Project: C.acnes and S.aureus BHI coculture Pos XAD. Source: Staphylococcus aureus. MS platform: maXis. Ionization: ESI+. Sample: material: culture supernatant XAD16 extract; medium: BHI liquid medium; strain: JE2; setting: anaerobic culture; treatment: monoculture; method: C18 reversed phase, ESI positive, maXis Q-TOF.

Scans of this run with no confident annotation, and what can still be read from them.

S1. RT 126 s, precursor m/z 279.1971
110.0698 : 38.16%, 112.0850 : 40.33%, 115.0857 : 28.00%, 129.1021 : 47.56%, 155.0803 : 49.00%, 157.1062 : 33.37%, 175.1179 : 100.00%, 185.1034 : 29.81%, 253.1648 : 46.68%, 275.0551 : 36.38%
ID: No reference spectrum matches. Formula: undetermined.

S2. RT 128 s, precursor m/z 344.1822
102.0532 : 21.64% "C4H8NO2+", 110.0685 : 25.00%, 116.0693 : 74.41% "C5H10NO2+", 127.0857 : 29.39% "C6H11N2O+", 155.0810 : 51.56%, 181.0960 : 22.39% "C9H13N2O2+", 187.1066 : 100.00% "C8H15N2O3+", 201.1218 : 98.97% "C9H17N2O3+", 227.1017 : 94.48% "C10H15N2O4+", 244.1286 : 53.52%
ID: Best ion formula, uncertain: C15H26N3O6+.

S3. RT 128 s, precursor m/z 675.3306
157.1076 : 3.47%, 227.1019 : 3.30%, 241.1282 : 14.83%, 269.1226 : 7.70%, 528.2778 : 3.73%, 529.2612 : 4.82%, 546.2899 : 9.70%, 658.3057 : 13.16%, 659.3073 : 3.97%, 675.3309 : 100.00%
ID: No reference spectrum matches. Formula: undetermined.

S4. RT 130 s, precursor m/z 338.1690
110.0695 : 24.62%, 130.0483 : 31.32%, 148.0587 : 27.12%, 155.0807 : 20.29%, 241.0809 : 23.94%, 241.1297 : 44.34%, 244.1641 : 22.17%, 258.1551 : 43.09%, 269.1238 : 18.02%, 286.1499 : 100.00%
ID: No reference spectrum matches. Ranked ion formulas (unconfirmed): C16H24N3O5+ (96% of fragment height). Fragments with one fitting formula: 130.0483 C5H8NO3+, 110.0695 C5H8N3+.

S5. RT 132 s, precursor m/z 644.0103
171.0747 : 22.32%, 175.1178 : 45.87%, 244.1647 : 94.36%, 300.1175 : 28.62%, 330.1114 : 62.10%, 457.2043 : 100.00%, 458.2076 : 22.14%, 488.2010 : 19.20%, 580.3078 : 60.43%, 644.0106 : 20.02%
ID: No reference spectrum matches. Formula: undetermined.

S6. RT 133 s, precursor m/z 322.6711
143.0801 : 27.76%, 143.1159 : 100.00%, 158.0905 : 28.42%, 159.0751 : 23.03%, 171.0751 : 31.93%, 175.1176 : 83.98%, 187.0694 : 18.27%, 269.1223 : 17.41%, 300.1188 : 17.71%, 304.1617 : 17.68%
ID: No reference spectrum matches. Formula: undetermined.

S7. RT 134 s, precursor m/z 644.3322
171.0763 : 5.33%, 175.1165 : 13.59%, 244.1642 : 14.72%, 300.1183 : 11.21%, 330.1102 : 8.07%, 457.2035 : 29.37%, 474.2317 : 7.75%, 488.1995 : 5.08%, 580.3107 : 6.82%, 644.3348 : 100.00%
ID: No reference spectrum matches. Formula: undetermined. Precursor loses CH2O2 + H2O to 580.3107.

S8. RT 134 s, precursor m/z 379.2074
157.1075 : 8.50% "C6H13N4O+", 166.0531 : 8.72%, 169.1067 : 16.72% "C7H13N4O+", 197.1034 : 11.60% "C10H15NO3+•", 215.1135 : 21.29%, 232.1397 : 41.26%, 320.1587 : 7.85% "C16H22N3O4+ (CH5N3 lost)", 345.1606 : 7.79%, 362.1825 : 29.30%, 379.2076 : 100.00% "precursor"
ID: Likely Arg-Gly-Phe, NC(N)=NCCCC(N)C(=O)NCC(=O)NC(Cc1ccccc1)C(=O)O or a close isomer (C17H26N6O4, [M+H]+). Likely class: Polypeptides.
Chance of each structure for C17H26N6O4 [M+H]+: Arg-Gly-Phe, NC(N)=NCCCC(N)C(=O)NCC(=O)NC(Cc1ccccc1)C(=O)O (0.71); other (0.29)

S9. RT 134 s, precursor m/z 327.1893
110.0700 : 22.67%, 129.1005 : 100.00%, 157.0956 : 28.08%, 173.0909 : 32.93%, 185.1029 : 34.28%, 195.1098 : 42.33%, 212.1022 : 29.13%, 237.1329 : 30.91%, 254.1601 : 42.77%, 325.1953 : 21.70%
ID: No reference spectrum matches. Formula: undetermined.

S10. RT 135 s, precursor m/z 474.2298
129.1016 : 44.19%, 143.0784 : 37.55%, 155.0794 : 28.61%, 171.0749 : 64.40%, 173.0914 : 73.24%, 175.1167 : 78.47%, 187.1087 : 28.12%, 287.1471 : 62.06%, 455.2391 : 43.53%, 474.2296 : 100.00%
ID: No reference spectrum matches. Formula: undetermined. Fragments with one fitting formula: 129.1016 C6H13N2O+.

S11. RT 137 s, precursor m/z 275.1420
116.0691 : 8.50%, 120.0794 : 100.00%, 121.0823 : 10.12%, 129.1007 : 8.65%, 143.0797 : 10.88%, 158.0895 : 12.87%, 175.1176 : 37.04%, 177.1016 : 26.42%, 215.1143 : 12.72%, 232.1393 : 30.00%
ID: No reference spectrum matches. Formula: undetermined. Fragments with one fitting formula: 143.0797 C6H11N2O2+, 116.0691 C5H10NO2+.

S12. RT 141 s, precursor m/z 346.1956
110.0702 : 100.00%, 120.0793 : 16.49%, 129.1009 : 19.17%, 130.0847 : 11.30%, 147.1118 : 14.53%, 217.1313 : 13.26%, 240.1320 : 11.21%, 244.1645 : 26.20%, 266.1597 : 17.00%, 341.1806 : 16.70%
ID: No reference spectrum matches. Ranked ion formulas (unconfirmed): C15H28N3O6+ (80% of fragment height). Fragments with one fitting formula: 120.0793 C8H10N+.

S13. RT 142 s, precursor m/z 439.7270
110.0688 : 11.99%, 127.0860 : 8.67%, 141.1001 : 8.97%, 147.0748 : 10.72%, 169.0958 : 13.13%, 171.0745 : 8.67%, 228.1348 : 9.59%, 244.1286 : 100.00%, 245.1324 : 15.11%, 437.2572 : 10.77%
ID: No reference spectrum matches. Formula: undetermined. Fragments with one fitting formula: 171.0745 C7H11N2O3+, 147.0748 C5H11N2O3+, 127.0860 C6H11N2O+.

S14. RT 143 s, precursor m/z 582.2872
155.0798 : 12.61% "C7H11N2O2+", 187.1065 : 45.95% "C8H15N2O3+", 244.1297 : 16.24%, 244.1658 : 14.72%, 268.1270 : 17.64%, 357.1753 : 39.65%, 414.2330 : 18.23%, 454.2287 : 100.00%, 455.2319 : 16.44%, 582.2886 : 12.20% "precursor"
ID: C25H40N7O9+; most likely C25H39N7O9 as [M+H]+. No structure assigned.
Chance of each structure for C25H39N7O9 [M+H]+: CC(N)C(=O)NCC(=O)N1CCCC1C(=O)N1CC(O)CC1C(=O)NCC(=O)N1CCCC1C(=O)NC(C)C(=O)O (in silico) (0.16); other (0.84)

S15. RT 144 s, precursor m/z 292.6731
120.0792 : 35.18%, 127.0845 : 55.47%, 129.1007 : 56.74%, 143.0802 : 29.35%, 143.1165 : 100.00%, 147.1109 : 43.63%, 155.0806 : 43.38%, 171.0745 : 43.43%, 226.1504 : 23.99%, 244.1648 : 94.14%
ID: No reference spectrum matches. Formula: undetermined.

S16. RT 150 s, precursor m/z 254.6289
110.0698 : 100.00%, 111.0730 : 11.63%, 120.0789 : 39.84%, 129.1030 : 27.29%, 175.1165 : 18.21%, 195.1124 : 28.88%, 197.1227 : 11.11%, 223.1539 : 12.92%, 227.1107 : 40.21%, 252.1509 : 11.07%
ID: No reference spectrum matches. Formula: undetermined.

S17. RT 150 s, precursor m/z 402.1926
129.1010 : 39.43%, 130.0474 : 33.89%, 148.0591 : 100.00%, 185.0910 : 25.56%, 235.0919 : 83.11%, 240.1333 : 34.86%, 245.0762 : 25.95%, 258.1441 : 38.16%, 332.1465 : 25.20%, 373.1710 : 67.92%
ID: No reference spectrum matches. Formula: undetermined.

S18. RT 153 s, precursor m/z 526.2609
110.0693 : 71.83% "C5H8N3+", 156.0760 : 7.89% "C6H10N3O2+", 187.0713 : 10.39% "C8H7N6+", 209.1029 : 19.70% "C11H15NO3+•", 227.1123 : 100.00% "C9H15N4O3+", 228.1164 : 11.63%, 244.1650 : 21.19%, 341.2161 : 24.84% "C16H29N4O4+", 409.2194 : 9.74%, 526.2592 : 17.49%
ID: [M+H]+ of C22H35N7O8; a weak lead is CC(C)CC(NC(=O)CNC(=O)C(N)CCC(=O)O)C(=O)NC(Cc1cnc[nH]1)C(=O)NC(C)C(=O)O or something close to it. Likely class: Polypeptides.
Chance of each structure for C22H35N7O8 [M+H]+: CC(C)CC(NC(=O)CNC(=O)C(N)CCC(=O)O)C(=O)NC(Cc1cnc[nH]1)C(=O)NC(C)C(=O)O (0.24); CCC(C)C(NC(=O)CNC(=O)C(N)CCC(=O)O)C(=O)NC(Cc1cnc[nH]1)C(=O)NC(C)C(=O)O (in silico) (0.03); other (0.73)

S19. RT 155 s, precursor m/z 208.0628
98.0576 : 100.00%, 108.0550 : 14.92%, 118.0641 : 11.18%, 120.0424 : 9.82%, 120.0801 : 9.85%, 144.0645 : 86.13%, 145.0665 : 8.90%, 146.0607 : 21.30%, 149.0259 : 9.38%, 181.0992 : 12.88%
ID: C7H14NO4S+; most likely C7H13NO4S as [M+H]+. No structure assigned.

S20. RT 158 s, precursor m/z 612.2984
155.0803 : 9.73% "C7H11N2O2+", 187.1062 : 40.06% "C8H15N2O3+", 244.1272 : 13.90%, 256.1287 : 14.12% "C12H14N7+", 268.1290 : 23.62%, 357.1769 : 41.43% "C20H25N2O4+", 426.1965 : 12.31%, 454.2282 : 100.00%, 455.2305 : 30.93%, 612.2964 : 16.89% "precursor"
ID: Best ion formula, uncertain: C26H42N7O10+.

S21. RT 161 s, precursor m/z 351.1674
110.0709 : 24.55% "C5H8N3+", 120.0790 : 100.00% "C8H10N+", 129.1019 : 15.72% "C6H13N2O+", 130.0484 : 64.01% "C5H8NO3+", 143.1183 : 8.92%, 147.0749 : 35.94% "C5H11N2O3+", 158.0894 : 13.44%, 175.1204 : 9.26% "C11H15N2+", 177.1028 : 30.76%, 272.1347 : 18.38% "C12H20N2O5+•"
ID: [M+H]+ of C16H22N4O5; a weak lead is Gly-Phe-Gln, NCC(=O)NC(Cc1ccccc1)C(=O)NC(CCC(N)=O)C(=O)O or something close to it.
Chance of each structure for C16H22N4O5 [M+H]+: Gly-Phe-Gln, NCC(=O)NC(Cc1ccccc1)C(=O)NC(CCC(N)=O)C(=O)O (0.65); other (0.35)

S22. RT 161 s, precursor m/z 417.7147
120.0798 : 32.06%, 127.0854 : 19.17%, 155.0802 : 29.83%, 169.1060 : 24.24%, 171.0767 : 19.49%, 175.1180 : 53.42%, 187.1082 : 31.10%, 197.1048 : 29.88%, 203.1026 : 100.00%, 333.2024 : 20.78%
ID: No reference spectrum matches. Formula: undetermined. Fragments with one fitting formula: 169.1060 C7H13N4O+, 120.0798 C8H10N+.

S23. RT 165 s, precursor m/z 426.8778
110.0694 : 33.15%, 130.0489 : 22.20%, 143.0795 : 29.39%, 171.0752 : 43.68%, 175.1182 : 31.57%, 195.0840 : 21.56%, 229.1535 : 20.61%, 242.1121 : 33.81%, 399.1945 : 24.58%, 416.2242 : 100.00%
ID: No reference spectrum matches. Formula: undetermined. Fragments with one fitting formula: 143.0795 C6H11N2O2+, 130.0489 C5H8NO3+, 110.0694 C5H8N3+.

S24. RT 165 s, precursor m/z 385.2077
110.0695 : 25.51% "C5H8N3+", 143.0797 : 13.04% "C6H11N2O2+", 155.0812 : 19.42%, 169.1314 : 13.37% "C9H17N2O+", 171.0749 : 19.06% "C7H11N2O3+", 211.1537 : 14.56% "C10H19N4O+", 215.1384 : 100.00% "C13H17N3+•", 272.1613 : 28.83% "C15H20N4O+•", 274.1864 : 12.89%, 385.2094 : 17.15%
ID: Best ion formula, uncertain: C17H29N4O6+.

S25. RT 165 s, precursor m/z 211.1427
110.0698 : 24.32%, 115.0872 : 11.13%, 125.0698 : 100.00% "C6H9N2O+ (C5H10O lost)", 138.1250 : 15.34%, 153.0643 : 12.57% "C7H9N2O2+ (C4H10 lost)", 154.0705 : 39.55%, 155.1574 : 12.37%, 183.1481 : 27.29% "C10H19N2O+ (CO lost)", 195.0775 : 20.26%, 211.1415 : 37.21% "precursor"
ID: [M+H]+ of C11H18N2O2; a weak lead is Cyclo(proline-leucine), CC(C)CC1NC(=O)C2CCCN2C1=O or something close to it. This scan alone may not settle the call.
Chance of each structure for C11H18N2O2 [M+H]+: Cyclo(proline-leucine), CC(C)CC1NC(=O)C2CCCN2C1=O (0.67); other (0.33)

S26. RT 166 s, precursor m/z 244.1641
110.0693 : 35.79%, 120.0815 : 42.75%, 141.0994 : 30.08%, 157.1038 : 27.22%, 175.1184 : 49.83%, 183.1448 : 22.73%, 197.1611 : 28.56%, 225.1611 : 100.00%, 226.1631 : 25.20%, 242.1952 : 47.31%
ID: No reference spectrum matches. Formula: undetermined.

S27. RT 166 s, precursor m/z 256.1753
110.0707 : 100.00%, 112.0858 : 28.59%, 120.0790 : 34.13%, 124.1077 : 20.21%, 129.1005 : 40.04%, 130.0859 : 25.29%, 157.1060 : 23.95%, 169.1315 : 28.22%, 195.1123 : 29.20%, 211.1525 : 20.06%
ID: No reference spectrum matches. Ranked ion formulas (unconfirmed): C11H22N5O2+ (74% of fragment height). Precursor loses CH3NO to 211.1525. Fragments with one fitting formula: 157.1060 C6H13N4O+, 120.0790 C8H10N+.

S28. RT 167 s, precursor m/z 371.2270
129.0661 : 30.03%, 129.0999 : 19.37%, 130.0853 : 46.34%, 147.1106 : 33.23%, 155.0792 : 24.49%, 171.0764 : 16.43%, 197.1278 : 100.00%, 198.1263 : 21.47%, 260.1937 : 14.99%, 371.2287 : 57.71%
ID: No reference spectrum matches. Formula: undetermined. Fragments with one fitting formula: 147.1106 C6H15N2O2+, 130.0853 C6H12NO2+.

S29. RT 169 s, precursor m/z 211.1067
98.0582 : 41.82% "C5H8NO+", 110.0694 : 14.67%, 114.0534 : 42.46% "C5H8NO2+ (C5H7NO lost)", 114.0896 : 9.59% "C6H12NO+ (C4H3NO2 lost)", 125.0689 : 22.64% "C6H9N2O+ (C4H6O2 lost)", 138.1260 : 18.01%, 154.0728 : 9.94% "C7H10N2O2+•", 167.1183 : 6.25%, 183.1499 : 14.60%, 211.1066 : 100.00% "precursor"
ID: C10H15N2O3+; most likely C10H14N2O3 as [M+H]+. No structure assigned. This scan alone may not settle the call.

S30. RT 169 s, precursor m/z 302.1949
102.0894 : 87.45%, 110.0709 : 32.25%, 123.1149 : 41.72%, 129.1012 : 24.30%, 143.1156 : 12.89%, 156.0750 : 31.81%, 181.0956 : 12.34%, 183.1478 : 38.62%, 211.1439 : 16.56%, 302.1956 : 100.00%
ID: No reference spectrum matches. Formula: undetermined. Fragments with one fitting formula: 129.1012 C6H13N2O+, 123.1149 C9H15+.
